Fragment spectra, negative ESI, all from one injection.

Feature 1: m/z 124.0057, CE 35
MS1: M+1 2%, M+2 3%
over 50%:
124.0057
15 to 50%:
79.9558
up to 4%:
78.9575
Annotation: Reads as inorganic or metal-containing ion. Retention time: 423 s.

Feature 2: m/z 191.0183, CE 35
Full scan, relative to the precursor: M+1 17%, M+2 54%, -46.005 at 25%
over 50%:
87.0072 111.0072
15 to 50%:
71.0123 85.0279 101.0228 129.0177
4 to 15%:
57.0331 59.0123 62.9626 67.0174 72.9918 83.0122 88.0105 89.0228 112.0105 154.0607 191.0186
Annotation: Composition C6H7O7-; not identified further. A better scan would help confirm this. Some main peaks are unassigned, so the spectrum may be mixed. Retention time: 429 s.

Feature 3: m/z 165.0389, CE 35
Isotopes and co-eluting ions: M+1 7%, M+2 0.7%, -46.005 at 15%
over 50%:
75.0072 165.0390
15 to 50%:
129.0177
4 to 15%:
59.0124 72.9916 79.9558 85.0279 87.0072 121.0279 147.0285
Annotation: Composition C5H9O6-; not identified further. A better scan would help confirm this. Some main peaks are unassigned, so the spectrum may be mixed. Retention time: 420 s.

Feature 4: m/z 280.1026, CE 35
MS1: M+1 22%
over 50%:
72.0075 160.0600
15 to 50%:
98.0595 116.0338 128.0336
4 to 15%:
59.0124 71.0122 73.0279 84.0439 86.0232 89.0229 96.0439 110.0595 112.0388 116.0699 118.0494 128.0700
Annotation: Ion C10H18NO8-, likely [M-H]- of C10H19NO8; structure open. Retention time: 401 s.

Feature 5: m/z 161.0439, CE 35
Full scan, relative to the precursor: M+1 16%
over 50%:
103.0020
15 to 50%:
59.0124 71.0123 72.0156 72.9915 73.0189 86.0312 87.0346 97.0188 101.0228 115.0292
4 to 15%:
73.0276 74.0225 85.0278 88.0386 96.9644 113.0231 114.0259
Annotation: Ion formula probably C6H9O5-. Some main peaks are unassigned, so the spectrum may be mixed. Retention time: 416 s.

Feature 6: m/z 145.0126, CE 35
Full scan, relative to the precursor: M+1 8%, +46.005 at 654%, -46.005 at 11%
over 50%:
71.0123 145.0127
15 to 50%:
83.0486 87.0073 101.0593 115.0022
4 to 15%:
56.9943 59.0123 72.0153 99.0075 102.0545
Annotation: Mass differences fit CH2O to 115.0022, C2H2O3 to 71.0123. Formula: undetermined. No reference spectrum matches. Retention time: 410 s.

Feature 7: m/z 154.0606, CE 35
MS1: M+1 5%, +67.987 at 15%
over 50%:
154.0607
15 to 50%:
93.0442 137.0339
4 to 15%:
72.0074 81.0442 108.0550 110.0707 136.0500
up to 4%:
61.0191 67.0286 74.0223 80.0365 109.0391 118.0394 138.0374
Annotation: Composition C6H8N3O2-; not identified further. A better scan would help confirm this. Retention time: 426 s.

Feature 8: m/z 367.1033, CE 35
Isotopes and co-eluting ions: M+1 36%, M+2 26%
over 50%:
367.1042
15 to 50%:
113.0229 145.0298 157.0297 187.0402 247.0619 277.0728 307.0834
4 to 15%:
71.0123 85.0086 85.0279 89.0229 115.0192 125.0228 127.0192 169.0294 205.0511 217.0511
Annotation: Mass differences fit C2H4O2 to 307.0834, C6H10O5 to 205.0511, C6H12O6 to 187.0402. Ranked ion formulas (unconfirmed): C18H15N4O5-, score 0.30. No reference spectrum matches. Retention time: 435 s.

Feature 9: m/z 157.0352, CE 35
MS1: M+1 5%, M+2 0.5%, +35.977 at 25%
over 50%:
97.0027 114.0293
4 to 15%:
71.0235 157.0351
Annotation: Ion formula probably C4H5N4O3-. This spectrum alone may not be enough to confirm it. Some main peaks are unassigned, so the spectrum may be mixed. Retention time: 422 s.

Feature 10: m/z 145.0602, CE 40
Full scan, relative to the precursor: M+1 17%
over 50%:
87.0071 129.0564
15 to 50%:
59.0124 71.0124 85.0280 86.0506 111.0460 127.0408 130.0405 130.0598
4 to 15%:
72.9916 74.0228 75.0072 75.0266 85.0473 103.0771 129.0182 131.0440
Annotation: Formula: undetermined. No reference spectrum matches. Retention time: 432 s.

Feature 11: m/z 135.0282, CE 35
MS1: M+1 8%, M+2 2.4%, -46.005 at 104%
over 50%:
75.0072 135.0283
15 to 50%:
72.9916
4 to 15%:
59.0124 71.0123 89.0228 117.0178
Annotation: Mass differences fit CH2O2 to 89.0228, C2H4O2 to 75.0072. Formula: undetermined. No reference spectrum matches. Retention time: 413 s.

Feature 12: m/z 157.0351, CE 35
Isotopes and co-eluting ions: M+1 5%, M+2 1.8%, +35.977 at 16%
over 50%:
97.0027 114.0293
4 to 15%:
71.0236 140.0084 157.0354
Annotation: Ion formula probably C4H5N4O3-. This spectrum alone may not be enough to confirm it. Some main peaks are unassigned, so the spectrum may be mixed. Retention time: 395 s.

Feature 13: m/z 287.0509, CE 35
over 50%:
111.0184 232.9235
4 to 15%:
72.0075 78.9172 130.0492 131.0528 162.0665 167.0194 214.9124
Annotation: Ion formula probably C10H11N2O8-. A better scan would help confirm this. The spectrum may be mixed. Retention time: 395 s.

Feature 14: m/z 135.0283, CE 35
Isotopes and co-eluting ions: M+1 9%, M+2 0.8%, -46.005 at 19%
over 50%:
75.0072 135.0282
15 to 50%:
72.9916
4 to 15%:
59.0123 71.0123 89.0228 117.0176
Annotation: Mass differences fit CH2O2 to 89.0228, C2H4O2 to 75.0072. Formula: undetermined. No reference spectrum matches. Retention time: 389 s.

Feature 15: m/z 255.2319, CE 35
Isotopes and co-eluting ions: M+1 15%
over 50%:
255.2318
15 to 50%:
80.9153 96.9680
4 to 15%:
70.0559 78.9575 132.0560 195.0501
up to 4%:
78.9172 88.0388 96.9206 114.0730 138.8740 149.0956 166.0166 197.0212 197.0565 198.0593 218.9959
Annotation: Composition C16H31O2-; not identified further. Retention time: 410 s.

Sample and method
Organism or sample type: Mus musculus
Acquired on: Thermo Q Exactive Orbitrap
Preparation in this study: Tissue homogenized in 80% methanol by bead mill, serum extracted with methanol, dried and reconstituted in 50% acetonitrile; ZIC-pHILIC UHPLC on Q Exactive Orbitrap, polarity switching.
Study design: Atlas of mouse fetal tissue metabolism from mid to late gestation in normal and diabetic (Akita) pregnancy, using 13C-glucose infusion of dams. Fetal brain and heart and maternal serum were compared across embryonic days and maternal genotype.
Sample: treatment: 13C-glucose infusion of dam for 3 hours; time: embryonic day 15; health: normal pregnancy (euglycemic); material: maternal serum; genotype: wild type dam
Study: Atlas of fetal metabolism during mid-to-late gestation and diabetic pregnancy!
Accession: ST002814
